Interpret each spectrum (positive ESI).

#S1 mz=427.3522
strong (>30%): 84.081 [C5H10N+] 129.102 [C6H13N2O+] 130.087 [C6H12NO2+] 147.112 [C6H15N2O2+] 355.262 409.340 [C24H45N2O3+ (H2O lost)]
medium (5-30%): 95.087 [C7H11+] 131.088 160.092 185.134 [C14H17+] 213.159 [C11H21N2O2+] 241.196 245.157 261.183 356.265 373.268 410.346 427.353 [precursor]
Best ion formula, uncertain: C24H47N2O4+. tR 5.2 min.

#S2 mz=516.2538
strong (>30%): 211.134 [C12H19O3+]
medium (5-30%): 197.118 [C11H17O3+] 211.096 [C11H15O4+] 212.137
weak (<5%): 198.124 210.126 [C15H16N+] 212.105
Best ion formula, uncertain: C28H38NO8+. A better scan would help confirm this. tR 4.4 min.

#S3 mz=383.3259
strong (>30%): 348.290 [C22H38NO2+ (H2O + NH3 lost)] 349.298 365.316 [C22H41N2O2+ (H2O lost)]
medium (5-30%): 105.073 107.052 133.101 [C10H13+] 149.062 151.149 [C11H19+] 161.137 162.096 169.104 170.192 [C11H24N+] 198.146 [C11H20NO2+ (C11H23NO lost)] 212.161 231.210 238.176 330.277 [C22H36NO+ (2 H2O + NH3 lost)] 366.319
Best ion formula, uncertain: C22H43N2O3+. A better scan would help confirm this. tR 4.9 min.

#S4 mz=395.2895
strong (>30%): 135.080 [C9H11O+] 145.104 147.078 151.075 [C9H11O2+] 161.095 [C11H13O+] 163.076 [C10H11O2+] 171.118 [C13H15+] 175.074 [C11H11O2+] 203.108 [C13H15O2+ (C14H24 lost)] 227.179 [C17H23+ (C10H16O2 lost)] 245.189 [C17H25O+ (C10H14O lost)] 255.175 [C18H23O+ (C9H16O lost)] 273.183 [C18H25O2+ (C9H14 lost)] 330.244 359.271 [C27H35+ (2 H2O lost)] 360.256 377.276 395.290 [precursor]
Best ion formula, uncertain: C27H39O2+. The call may need more than this one scan. tR 4.7 min.

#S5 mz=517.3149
strong (>30%): 133.100 [C10H13+] 145.102 [C11H13+] 173.130 [C13H17+] 175.146 [C13H19+] 177.161 187.149 [C14H19+] 215.143 [C15H19O+] 219.134 229.090 233.152 [C15H21O2+] 407.294 [C28H39O2+ (C2H6O5 lost)] 409.307 [C28H41O2+ (C2H4O5 lost)] 425.306 [C28H41O3+ (C2H4O4 lost)] 435.290 [C29H39O3+ (CH6O4 lost)] 453.294 [C29H41O4+ (CH2O2 + H2O lost)] 454.330
medium (5-30%): 171.116 [C13H15+] 191.144 [C13H19O+]
Ion C30H45O7+, likely [M+H]+ of C30H44O7; structure open. tR 5.3 min.

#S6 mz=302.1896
strong (>30%): 232.111 [C17H14N+ (C5H10 lost)]
medium (5-30%): 233.114 302.188 [precursor]
weak (<5%): 116.059 128.061 143.089
Best ion formula, uncertain: C22H24N+. tR 5.1 min.
Possible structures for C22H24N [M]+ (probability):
  CCCCC[n+]1ccc(-c2ccccc2)cc1-c1ccccc1 (in silico), p=11%
  other, p=89%

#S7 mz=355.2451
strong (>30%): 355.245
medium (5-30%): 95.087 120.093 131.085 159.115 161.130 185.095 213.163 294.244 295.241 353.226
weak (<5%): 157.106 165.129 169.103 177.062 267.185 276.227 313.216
The ion is C20H35O5+. A better scan would help confirm this. tR 4.7 min.

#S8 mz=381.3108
strong (>30%): 151.077 [C9H11O2+] 163.075 [C10H11O2+] 257.189 275.200 346.274 [C22H36NO2+ (H2O + NH3 lost)] 363.299 [C22H39N2O2+ (H2O lost)]
medium (5-30%): 135.080 [C9H11O+] 149.093 [C5H13N2O3+] 165.091 [C10H13O2+] 175.111 [C12H15O+] 177.086 178.086 [C10H12NO2+] 187.113 [C13H15O+ (C9H26N2O2 lost)] 196.170 [C12H22NO+ (C10H19NO2 lost)] 247.204 292.227 [C18H30NO2+ (C4H11NO lost)] 347.275 364.304
Best ion formula, uncertain: C22H41N2O3+. tR 5.1 min.

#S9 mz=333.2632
strong (>30%): 81.069 [C6H9+] 91.055 [C7H7+] 95.086 [C7H11+] 105.070 [C8H9+] 107.086 [C8H11+] 109.101 [C8H13+] 121.101 [C9H13+] 133.103 135.118 [C10H15+ (C8H22O5 lost)] 145.101 [C11H13+ (C7H24O5 lost)] 147.117 [C11H15+ (C7H22O5 lost)] 149.061 149.132 [C11H17+ (C7H20O5 lost)] 173.131 [C13H17+ (C5H20O5 lost)] 261.219 [C18H29O+ (H8O4 lost)] 279.228 [C18H31O2+ (3 H2O lost)]
medium (5-30%): 93.071 [C7H9+] 243.210 [C18H27+ (H10O5 lost)]
The ion is C18H37O5+. Likely class: Fatty Acyls. A better scan would help confirm this. tR 4.7 min.

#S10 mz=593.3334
strong (>30%): 343.164 [C19H23N2O4+] 344.173 [C22H22N3O+] 593.330 [precursor]
medium (5-30%): 345.172 466.237 468.247 [C26H34N3O5+ (C7H11NO lost)] 469.261 591.318
weak (<5%): 163.110 255.138 [C17H19O2+] 267.132 325.158 [C24H21O+] 337.108 426.129 467.235 [C30H31N2O3+ (C3H14N2O3 lost)] 469.207 [C24H29N4O6+ (C9H16 lost)] 470.257 471.259
Ion C33H45N4O6+, likely [M+H]+ of C33H44N4O6; structure open. Likely class: Tetrapyrroles and derivatives. tR 4.1 min.
Possible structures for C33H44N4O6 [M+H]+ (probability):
  CCC1=C(C)C(=O)NC1CC1=NC(=Cc2[nH]c(CC3NC(=O)C(CC)C3C)c(C)c2CCC(=O)O)C(CCC(=O)O)=C1C (in silico), p=12%
  CCC=C(C)C(Cc1[nH]c(C=C2N=C(CC3NC(=O)C(C)=C3CC)C(C)=C2CCC(=O)O)c(CCC(=O)O)c1C)NC=O, p=4%
  other, p=84%

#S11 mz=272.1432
strong (>30%): 272.143 [precursor]
medium (5-30%): 243.104 244.110 [C18H14N+ (C2H4 lost)] 256.111 [C19H14N+ (CH4 lost)]
weak (<5%): 202.077 203.080 230.094 [C17H12N+ (C3H6 lost)] 242.099 245.115 257.115 270.127
Ion C20H18N+, likely [M+H]+ of C20H17N; structure open. tR 4.2 min.
Possible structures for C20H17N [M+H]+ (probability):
  CCc1ccccc1-c1cccc2c1[nH]c1ccccc12 (in silico), p=5%
  9-(2-ethylphenyl)carbazole, CCc1ccccc1-n1c2ccccc2c2ccccc21, p=3%
  CCc1cc(-c2ccccc2)cc2c1[nH]c1ccccc12 (in silico), p=3%
  other, p=89%

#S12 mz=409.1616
strong (>30%): 409.161 [precursor]
medium (5-30%): 109.101 [C8H13+] 116.018 123.080 [C8H11O+] 131.087 133.103 135.102 [C6H15O3+] 144.042 145.101 [C11H13+] 147.068 167.024 215.020 224.114 241.197 [C18H25+ (C4HNaO6 lost)] 265.136 266.115 290.075 353.248
Best ion formula, uncertain: C22H26NaO6+. A better scan would help confirm this. tR 5.0 min.

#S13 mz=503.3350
strong (>30%): 197.118 [C11H17O3+] 211.098 [C11H15O4+] 211.134 [C12H19O3+]
medium (5-30%): 119.086 [C9H11+] 121.099 [C9H13+] 147.116 [C11H15+] 159.117 [C12H15+] 173.131 [C13H17+] 175.149 [C13H19+] 183.101 [C10H15O3+] 185.134 187.147 [C14H19+] 196.111 198.123 201.164 [C15H21+] 212.103 212.137 449.304 [C30H41O3+ (3 H2O lost)]
Tentatively ilexgeninA, CC1CCC2(C(=O)O)CCC3(C)C(=CCC4C5(C)CCC(O)C(C)(C(=O)O)C5CCC43C)C2C1(C)O or a related isomer (C30H46O6, [M+H]+). A better scan would help confirm this. tR 5.0 min.
Possible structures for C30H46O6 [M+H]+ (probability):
  ilexgeninA, CC1CCC2(C(=O)O)CCC3(C)C(=CCC4C5(C)CCC(O)C(C)(C(=O)O)C5CCC43C)C2C1(C)O, p=10%
  16-Hydroxygypsogenic acid, CC1(C)CCC2(C(=O)O)C(O)CC3(C)C(=CCC4C5(C)CCC(O)C(C)(C(=O)O)C5CCC43C)C2C1, p=5%
  other, p=85%

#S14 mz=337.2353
strong (>30%): 105.071 [C8H9+] 232.113
medium (5-30%): 101.062 103.056 110.069 129.069 [C10H9+] 131.088 132.079 150.148 159.115 [C12H15+ (C8H18O4 lost)] 161.132 [C12H17+ (C8H16O4 lost)] 169.101 [C13H13+ (C7H20O4 lost)] 170.103 171.075 221.151 [C14H21O2+ (C6H12O2 lost)] 236.100 335.231
weak (<5%): 206.095
Best ion formula, uncertain: C20H33O4+. tR 5.1 min.

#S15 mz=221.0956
strong (>30%): 105.035 [C7H5O+ (C9H8 lost)] 115.054 [C9H7+ (C7H6O lost)] 178.078 202.077
medium (5-30%): 91.056 115.975 116.056 143.051 149.023 152.073 165.066 179.079 179.118 180.081 191.086 [C15H11+ (CH2O lost)] 193.104 203.086 [C16H11+ (H2O lost)] 204.085
Ion C16H13O+, likely [M+H]+ of C16H12O; structure open. tR 5.2 min.
Possible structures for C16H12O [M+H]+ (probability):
  2,5-diphenylfuran, c1ccc(-c2ccc(-c3ccccc3)o2)cc1, p=16%
  3-benzylidene-1H-inden-2-one, O=C1Cc2ccccc2C1=Cc1ccccc1, p=9%
  1,2-dihydrocyclobuta[l]phenanthren-1-ol, OC1Cc2c1c1ccccc1c1ccccc21, p=4%
  2,3-diphenylcyclobut-2-en-1-one, O=C1CC(c2ccccc2)=C1c1ccccc1, p=3%
  other, p=68%

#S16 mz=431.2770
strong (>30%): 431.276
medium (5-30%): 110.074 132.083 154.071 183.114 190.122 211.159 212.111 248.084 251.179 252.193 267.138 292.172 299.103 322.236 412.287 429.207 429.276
Best ion formula, uncertain: C24H40NaO5+. A better scan would help confirm this. tR 5.0 min.

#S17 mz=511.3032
strong (>30%): 183.103 [C10H15O3+] 225.113 [C12H17O4+] 511.301 [precursor]
medium (5-30%): 184.088 224.105 226.114
weak (<5%): 182.097
Best ion formula, uncertain: C29H44NaO6+. A better scan would help confirm this. tR 5.0 min.

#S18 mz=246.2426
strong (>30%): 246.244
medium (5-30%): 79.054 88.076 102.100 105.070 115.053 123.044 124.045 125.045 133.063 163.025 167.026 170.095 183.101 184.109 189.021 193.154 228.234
Best ion formula, uncertain: C14H32NO2+. A better scan would help confirm this. tR 4.5 min.

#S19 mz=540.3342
strong (>30%): 166.054 [C5H12NO3S+] 440.314
medium (5-30%): 134.068 149.135 159.115 168.047 [C8H10NOS+] 177.133 183.100 [C10H15O3+] 184.106 188.072 229.151 295.246 [C19H35S+] 321.256 325.084 441.314 504.312 [C29H46NO4S+ (2 H2O lost)] 505.309 523.376
The ion is C29H50NO6S+. A better scan would help confirm this. tR 5.2 min.

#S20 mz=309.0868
strong (>30%): 206.083 263.081 [C16H11N2O2+ (CH2O2 lost)]
medium (5-30%): 180.081 [C13H10N+ (C4H3NO4 lost)] 205.075 [C14H9N2+ (C3H4O4 lost)] 207.089 217.078 232.063 234.077 235.087 [C15H11N2O+ (C2H2O3 lost)] 236.089 264.085 281.088 [C16H13N2O3+ (CO lost)]
weak (<5%): 192.074 208.073 233.074 265.088 282.095 292.230
[M+H]+ of C17H12N2O4, probably Flazin, O=C(O)c1cc2c([nH]c3ccccc32)c(-c2ccc(CO)o2)n1. Likely class: Harmala alkaloids. tR 4.1 min.
Possible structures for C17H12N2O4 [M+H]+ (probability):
  Flazin, O=C(O)c1cc2c([nH]c3ccccc32)c(-c2ccc(CO)o2)n1, p=80%
  other, p=20%

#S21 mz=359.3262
strong (>30%): 324.287 [C20H38NO2+ (H2O + NH3 lost)] 341.317 [C20H41N2O2+ (H2O lost)]
medium (5-30%): 95.084 [C7H11+] 119.092 131.086 [C10H11+] 132.046 157.099 [C12H13+] 184.123 187.149 [C14H19+ (C6H24N2O3 lost)] 191.968 221.118 229.919 263.085 303.113 306.278 [C20H36NO+ (2 H2O + NH3 lost)] 307.279 325.293 342.302 [C20H40NO3+ (NH3 lost)]
Best ion formula, uncertain: C20H43N2O3+. A better scan would help confirm this. tR 4.9 min.

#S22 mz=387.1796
strong (>30%): 105.071 [C8H9+]
medium (5-30%): 103.055 [C8H7+] 106.074 121.065 [C8H9O+]
weak (<5%): 91.056 93.070 [C7H9+] 119.049 122.068 129.055
Tentatively Cc1ccc(C2OC3COC(c4ccc(C)cc4)OC3C(C(O)CO)O2)cc1 (C22H26O6, [M+H]+). tR 5.3 min.
Possible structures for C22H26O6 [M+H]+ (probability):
  Cc1ccc(C2OC3COC(c4ccc(C)cc4)OC3C(C(O)CO)O2)cc1, p=51%
  Cc1ccc(C2OCC(C3OC(c4ccc(C)cc4)OC3C(O)CO)O2)cc1, p=5%
  Cc1ccc(C2OCC(C(O)C(O)C3COC(c4ccc(C)cc4)O3)O2)cc1, p=4%
  other, p=40%

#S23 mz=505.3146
strong (>30%): 187.147 [C14H19+] 197.119 [C11H17O3+]
medium (5-30%): 133.065 [C9H9O+] 133.100 [C10H13+] 145.101 [C11H13+] 159.116 [C12H15+] 161.102 161.130 171.117 [C13H15+] 173.133 [C13H17+] 193.119 198.124 199.150 [C15H19+] 201.124 217.123 [C14H17O2+] 225.111 [C12H17O4+] 339.196 359.186 [C21H27O5+ (C8H18O2 lost)]
Best ion formula, uncertain: C29H45O7+. A better scan would help confirm this. tR 4.3 min.

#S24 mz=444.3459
strong (>30%): 444.348 [precursor]
medium (5-30%): 114.092 [C6H12NO+] 133.103 [C10H13+] 147.117 [C11H15+] 149.135 158.084 160.097 [C7H14NO3+] 173.131 [C13H17+] 175.149 [C13H19+] 185.133 [C14H17+] 187.150 [C14H19+] 205.156 426.341 427.347
weak (<5%): 112.078 159.118 [C12H15+] 211.151 315.225
Best ion formula, uncertain: C28H46NO3+. tR 4.4 min.

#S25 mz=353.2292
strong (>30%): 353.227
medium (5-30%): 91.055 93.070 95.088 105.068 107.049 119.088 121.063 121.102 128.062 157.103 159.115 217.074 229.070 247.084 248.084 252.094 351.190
By mass alone: 121.102 C9H13+, 93.070 C7H9+. tR 4.7 min.

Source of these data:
Species: Mus musculus
Instrument: impact
Method: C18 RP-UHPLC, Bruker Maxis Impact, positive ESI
Material: caecum tissue
Health: healthy
Extract: methanol-water (1:1)
Study: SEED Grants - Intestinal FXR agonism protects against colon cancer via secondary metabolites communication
